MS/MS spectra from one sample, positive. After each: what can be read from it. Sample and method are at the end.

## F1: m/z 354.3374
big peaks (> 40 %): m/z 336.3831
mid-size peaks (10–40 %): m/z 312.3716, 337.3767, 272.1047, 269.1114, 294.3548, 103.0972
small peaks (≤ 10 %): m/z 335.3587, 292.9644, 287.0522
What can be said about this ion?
Tentative composition C22H44NO2+. Some main peaks are unassigned, so the spectrum may be mixed. Retention 1921 s.

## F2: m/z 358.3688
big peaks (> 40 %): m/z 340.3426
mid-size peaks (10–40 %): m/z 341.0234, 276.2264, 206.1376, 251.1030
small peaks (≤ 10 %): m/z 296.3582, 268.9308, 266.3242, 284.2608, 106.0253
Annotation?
Tentative composition C22H48NO2+. Retention 1924 s.

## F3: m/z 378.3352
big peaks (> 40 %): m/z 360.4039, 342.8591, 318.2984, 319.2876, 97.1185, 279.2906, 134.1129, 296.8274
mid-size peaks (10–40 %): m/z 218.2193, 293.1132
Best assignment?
Composition C22H45NNaO2+; not identified further. This ion alone may not settle the call. Some main peaks are unassigned, so the spectrum may be mixed. Retention 1924 s.

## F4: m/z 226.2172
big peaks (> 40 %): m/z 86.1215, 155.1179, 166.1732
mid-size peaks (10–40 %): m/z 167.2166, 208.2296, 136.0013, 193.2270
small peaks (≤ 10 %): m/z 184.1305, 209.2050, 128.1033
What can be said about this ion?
Tentative composition C14H28NO+. A better scan would help confirm this. Some main peaks are unassigned, so the spectrum may be mixed. Retention 1922 s.

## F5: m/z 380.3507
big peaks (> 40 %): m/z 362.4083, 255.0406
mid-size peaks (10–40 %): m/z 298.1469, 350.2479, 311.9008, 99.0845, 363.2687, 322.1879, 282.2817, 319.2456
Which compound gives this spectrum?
Tentative composition C22H47NNaO2+. This ion alone may not settle the call. Some main peaks are unassigned, so the spectrum may be mixed. Retention 1920 s.

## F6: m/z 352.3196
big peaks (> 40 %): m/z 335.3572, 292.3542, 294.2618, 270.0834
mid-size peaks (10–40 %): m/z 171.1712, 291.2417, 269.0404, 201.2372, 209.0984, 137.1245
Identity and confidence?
Tentative composition C20H43NNaO2+. This ion alone may not settle the call. Some main peaks are unassigned, so the spectrum may be mixed. Retention 1925 s.

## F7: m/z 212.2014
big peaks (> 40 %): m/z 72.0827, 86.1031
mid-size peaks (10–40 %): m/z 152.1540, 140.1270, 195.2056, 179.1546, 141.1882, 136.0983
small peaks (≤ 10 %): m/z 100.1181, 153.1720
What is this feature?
Tentative composition C13H26NO+. A better scan would help confirm this. Some main peaks are unassigned, so the spectrum may be mixed. Retention 1922 s.

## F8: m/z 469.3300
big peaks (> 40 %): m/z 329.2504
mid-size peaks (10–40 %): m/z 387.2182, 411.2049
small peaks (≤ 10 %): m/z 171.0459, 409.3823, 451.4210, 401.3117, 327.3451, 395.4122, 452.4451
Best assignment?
Tentative composition C28H46NaO4+. A better scan would help confirm this. Retention 1926 s.

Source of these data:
Organism or sample type: Homo sapiens
MS platform: LTQ Orbitrap Velos
Study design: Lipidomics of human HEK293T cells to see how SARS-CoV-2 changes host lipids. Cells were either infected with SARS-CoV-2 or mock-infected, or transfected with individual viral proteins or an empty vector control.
Sample: time: 48 h; strain: HEK293T; treatment: viral protein orf9b plasmid; material: cells
Dataset: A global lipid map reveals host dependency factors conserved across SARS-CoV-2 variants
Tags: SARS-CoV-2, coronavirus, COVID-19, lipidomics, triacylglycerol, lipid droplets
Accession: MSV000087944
